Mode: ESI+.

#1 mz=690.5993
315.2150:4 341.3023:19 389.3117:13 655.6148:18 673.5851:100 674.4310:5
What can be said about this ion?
Ion formula C43H80NO5+; adduct and structure open. This scan alone may not settle the call. Much of the strong signal is not assigned to this ion. Retention time: 61.1 min.

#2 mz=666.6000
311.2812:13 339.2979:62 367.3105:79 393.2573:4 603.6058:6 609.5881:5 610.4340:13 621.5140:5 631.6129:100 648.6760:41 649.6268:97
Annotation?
Ion formula C41H80NO5+; adduct and structure open. Much of the strong signal is not assigned to this ion. Retention time: 61.8 min.

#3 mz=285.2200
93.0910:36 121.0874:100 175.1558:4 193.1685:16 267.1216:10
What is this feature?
Ion formula C20H29O+; adduct and structure open. This scan alone may not settle the call. Much of the strong signal is not assigned to this ion. Retention time: 61.9 min.

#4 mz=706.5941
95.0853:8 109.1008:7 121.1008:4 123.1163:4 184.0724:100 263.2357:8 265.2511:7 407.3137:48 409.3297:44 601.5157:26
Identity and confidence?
By mass alone: 109.1008 C8H13+, 95.0853 C7H11+. Formula: undetermined. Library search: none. Retention time: 61.7 min.

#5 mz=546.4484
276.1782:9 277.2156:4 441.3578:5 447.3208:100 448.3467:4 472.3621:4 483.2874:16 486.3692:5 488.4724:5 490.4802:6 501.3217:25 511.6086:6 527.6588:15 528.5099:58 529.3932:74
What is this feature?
Ion formula C34H60NO4+; adduct and structure open. This scan alone may not settle the call. Much of the strong signal is not assigned to this ion. Retention time: 61.1 min.

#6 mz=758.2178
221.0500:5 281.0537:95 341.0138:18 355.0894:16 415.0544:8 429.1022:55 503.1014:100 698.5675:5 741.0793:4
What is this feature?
Likely siloxane background ion. This scan alone may not settle the call. (p = 0.93). Retention time: 61.5 min.

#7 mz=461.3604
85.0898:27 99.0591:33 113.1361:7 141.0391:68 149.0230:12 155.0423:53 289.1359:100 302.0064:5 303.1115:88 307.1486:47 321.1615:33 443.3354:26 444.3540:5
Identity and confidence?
Ion formula C29H49O4+; adduct and structure open. This scan alone may not settle the call. Much of the strong signal is not assigned to this ion. Retention time: 61.9 min.

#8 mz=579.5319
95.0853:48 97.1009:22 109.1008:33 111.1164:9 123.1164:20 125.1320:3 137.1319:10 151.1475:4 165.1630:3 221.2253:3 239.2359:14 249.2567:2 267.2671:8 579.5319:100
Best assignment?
Best ion formula, uncertain: C37H71O4+. Retention time: 61.3 min.

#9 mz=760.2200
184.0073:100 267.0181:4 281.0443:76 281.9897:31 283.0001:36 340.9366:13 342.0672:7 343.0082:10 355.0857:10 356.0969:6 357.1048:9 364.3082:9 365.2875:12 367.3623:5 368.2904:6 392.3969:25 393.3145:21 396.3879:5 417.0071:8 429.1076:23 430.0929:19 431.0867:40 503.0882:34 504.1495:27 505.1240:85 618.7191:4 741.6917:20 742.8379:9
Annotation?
Likely siloxane background ion. This scan alone may not settle the call. (p = 0.93). Retention time: 61.8 min.

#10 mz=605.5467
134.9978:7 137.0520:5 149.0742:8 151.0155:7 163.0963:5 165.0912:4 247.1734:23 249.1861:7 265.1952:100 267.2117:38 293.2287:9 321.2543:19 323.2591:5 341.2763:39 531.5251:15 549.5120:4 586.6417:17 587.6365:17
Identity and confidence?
Ion formula C39H73O4+; adduct and structure open. This scan alone may not settle the call. Retention time: 61.6 min.

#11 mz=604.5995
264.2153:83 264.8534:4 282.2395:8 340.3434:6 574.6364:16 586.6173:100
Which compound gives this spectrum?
Ion formula C40H78NO2+; adduct and structure open. This scan alone may not settle the call. Much of the strong signal is not assigned to this ion. Retention time: 62.1 min.

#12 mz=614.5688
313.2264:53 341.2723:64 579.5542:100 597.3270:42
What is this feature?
Best ion formula, uncertain: C37H76NO5+. Retention time: 61.3 min.

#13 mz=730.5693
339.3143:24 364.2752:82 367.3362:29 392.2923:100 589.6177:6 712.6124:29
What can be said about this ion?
Best ion formula, uncertain: C41H81NO7P+. This scan alone may not settle the call. (p = 0.70). Retention time: 61.7 min.

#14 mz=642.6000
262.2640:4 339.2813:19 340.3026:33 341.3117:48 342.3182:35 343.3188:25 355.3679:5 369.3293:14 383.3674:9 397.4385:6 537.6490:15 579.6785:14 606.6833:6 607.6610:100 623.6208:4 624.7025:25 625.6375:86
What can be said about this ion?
Best ion formula, uncertain: C39H80NO5+. Much of the strong signal is not assigned to this ion. Retention time: 61.6 min.

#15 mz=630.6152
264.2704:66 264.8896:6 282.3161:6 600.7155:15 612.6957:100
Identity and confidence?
Ion formula C42H80NO2+; adduct and structure open. This scan alone may not settle the call. Much of the strong signal is not assigned to this ion. Retention time: 61.9 min.

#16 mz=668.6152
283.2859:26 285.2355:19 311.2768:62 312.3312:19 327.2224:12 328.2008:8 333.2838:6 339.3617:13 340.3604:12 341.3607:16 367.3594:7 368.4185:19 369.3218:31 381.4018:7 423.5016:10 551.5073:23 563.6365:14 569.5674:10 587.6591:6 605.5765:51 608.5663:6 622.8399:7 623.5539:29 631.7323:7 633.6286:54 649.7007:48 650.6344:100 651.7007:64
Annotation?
Best ion formula, uncertain: C41H82NO5+. This scan alone may not settle the call. Much of the strong signal is not assigned to this ion. Retention time: 61.7 min.

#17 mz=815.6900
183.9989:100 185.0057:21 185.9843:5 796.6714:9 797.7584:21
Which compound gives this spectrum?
Likely the lipid SM 42:1;O2 (C47H96N2O6P, [M]+). (p = 0.75). Retention time: 61.5 min.

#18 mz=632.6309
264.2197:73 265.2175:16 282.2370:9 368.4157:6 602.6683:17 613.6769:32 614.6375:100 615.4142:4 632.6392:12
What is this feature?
Ion formula C42H82NO2+; adduct and structure open. This scan alone may not settle the call. Much of the strong signal is not assigned to this ion. Retention time: 61.8 min.

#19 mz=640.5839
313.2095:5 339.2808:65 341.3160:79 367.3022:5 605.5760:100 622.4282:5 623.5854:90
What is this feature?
Best ion formula, uncertain: C39H78NO5+. Retention time: 61.6 min.

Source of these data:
Species: Mus musculus
Mass spectrometer: LTQ Orbitrap Velos
Run details: method: lipidomics LC-MS/MS positive mode, LTQ Orbitrap Velos; time: 4 days; material: lung
Dataset: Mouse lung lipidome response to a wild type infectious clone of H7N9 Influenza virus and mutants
